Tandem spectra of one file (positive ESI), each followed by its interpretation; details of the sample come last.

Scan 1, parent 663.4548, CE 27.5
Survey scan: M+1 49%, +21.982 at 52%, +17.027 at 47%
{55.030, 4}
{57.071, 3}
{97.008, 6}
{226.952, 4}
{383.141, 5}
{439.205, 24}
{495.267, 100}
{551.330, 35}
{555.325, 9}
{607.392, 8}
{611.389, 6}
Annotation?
[M+H]+ of C42H63O4P, probably Tris(2,4-di-tert-butylphenyl)phosphate, CC(C)(C)c1ccc(OP(=O)(Oc2ccc(C(C)(C)C)cc2C(C)(C)C)Oc2ccc(C(C)(C)C)cc2C(C)(C)C)c(C(C)(C)C)c1. Likely class: Organic phosphoric acids and derivatives. Confidence 0.77. Retention 23.3 min.
Structure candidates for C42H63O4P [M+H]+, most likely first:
- Tris(2,4-di-tert-butylphenyl)phosphate, CC(C)(C)c1ccc(OP(=O)(Oc2ccc(C(C)(C)C)cc2C(C)(C)C)Oc2ccc(C(C)(C)C)cc2C(C)(C)C)c(C(C)(C)C)c1, p=77%
- tris(3,5-ditert-butylphenyl) phosphate, CC(C)(C)c1cc(OP(=O)(Oc2cc(C(C)(C)C)cc(C(C)(C)C)c2)Oc2cc(C(C)(C)C)cc(C(C)(C)C)c2)cc(C(C)(C)C)c1, p=4%
- not listed, p=19%

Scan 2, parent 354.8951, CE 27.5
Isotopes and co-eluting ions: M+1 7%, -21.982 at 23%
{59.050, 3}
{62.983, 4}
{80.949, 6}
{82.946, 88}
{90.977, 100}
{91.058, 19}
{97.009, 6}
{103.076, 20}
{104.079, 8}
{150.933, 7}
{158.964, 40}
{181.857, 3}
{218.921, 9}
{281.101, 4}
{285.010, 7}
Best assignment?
Reads as inorganic or metal-containing ion. Confidence 0.80. Retention 19.3 min.

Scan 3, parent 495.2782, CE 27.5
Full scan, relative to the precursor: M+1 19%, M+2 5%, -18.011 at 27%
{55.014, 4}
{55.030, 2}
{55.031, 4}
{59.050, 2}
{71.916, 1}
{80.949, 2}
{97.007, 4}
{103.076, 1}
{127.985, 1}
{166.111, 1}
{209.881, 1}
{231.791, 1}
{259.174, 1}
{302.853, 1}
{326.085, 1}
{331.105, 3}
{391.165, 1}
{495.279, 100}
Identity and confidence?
Small ions: 103.076 C5H11O2+, 55.030 C2H3N2+. Formula: undetermined. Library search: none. Retention 0.9 min.

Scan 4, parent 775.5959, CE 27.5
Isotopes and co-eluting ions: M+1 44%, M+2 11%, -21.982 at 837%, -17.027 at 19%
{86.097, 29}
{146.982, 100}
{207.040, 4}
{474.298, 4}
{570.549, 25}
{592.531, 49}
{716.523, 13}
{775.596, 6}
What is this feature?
Precursor loses C3H9N to 716.523. Ion formula probably C42H84N2O8P+. Another ion of the same compound would help confirm this. Confidence 0.51. Retention 10.5 min.

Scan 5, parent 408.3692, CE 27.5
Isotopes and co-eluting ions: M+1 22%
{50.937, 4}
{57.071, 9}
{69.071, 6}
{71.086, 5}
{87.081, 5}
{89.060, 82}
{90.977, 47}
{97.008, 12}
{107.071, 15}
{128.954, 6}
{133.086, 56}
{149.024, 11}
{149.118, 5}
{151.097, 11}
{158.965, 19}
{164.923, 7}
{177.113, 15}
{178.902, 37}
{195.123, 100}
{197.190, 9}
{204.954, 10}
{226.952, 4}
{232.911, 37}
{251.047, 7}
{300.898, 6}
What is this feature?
Ion formula probably C22H50NO5+. Confidence 0.60. Retention 25.1 min.
Structure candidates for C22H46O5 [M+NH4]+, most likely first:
- 2-[2-[2-(2-tetradecoxyethoxy)ethoxy]ethoxy]ethanol, CCCCCCCCCCCCCCOCCOCCOCCOCCO, p=43%
- not listed, p=57%

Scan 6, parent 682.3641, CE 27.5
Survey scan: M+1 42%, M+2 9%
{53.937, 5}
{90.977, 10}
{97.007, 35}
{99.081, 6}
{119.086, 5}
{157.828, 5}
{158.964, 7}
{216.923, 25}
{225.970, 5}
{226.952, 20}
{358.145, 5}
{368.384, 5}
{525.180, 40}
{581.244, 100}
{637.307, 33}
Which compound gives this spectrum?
Precursor loses C2H7N to 637.307. Small ions: 99.081 C6H11O+. Formula: undetermined. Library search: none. Retention 3.6 min.

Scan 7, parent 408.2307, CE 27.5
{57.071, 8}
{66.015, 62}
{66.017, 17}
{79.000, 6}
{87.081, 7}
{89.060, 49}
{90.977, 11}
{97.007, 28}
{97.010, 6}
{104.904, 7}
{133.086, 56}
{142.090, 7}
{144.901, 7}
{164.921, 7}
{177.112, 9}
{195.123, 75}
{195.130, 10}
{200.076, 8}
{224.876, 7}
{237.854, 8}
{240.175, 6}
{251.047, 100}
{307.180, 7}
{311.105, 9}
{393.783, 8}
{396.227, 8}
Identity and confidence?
Small ions: 133.086 C6H13O3+, 89.060 C4H9O2+. Formula: undetermined. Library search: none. The spectrum may be mixed. Retention 7.7 min.

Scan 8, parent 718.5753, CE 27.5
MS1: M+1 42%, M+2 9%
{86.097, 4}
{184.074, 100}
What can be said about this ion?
Likely the lipid PC O-32:1 (C40H80NO7P, [M+H]+). Confidence 0.87. Retention 11.0 min.

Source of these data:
Organism or sample type: Homo sapiens
Acquired on: Thermo Q Exactive Orbitrap
Treatment: adipogenic differentiation cocktail
Time: day 19
Extract: ACN phase
Method: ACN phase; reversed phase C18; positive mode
Material: Adipocyte spheroids
Strain: TERT-hWA
Study: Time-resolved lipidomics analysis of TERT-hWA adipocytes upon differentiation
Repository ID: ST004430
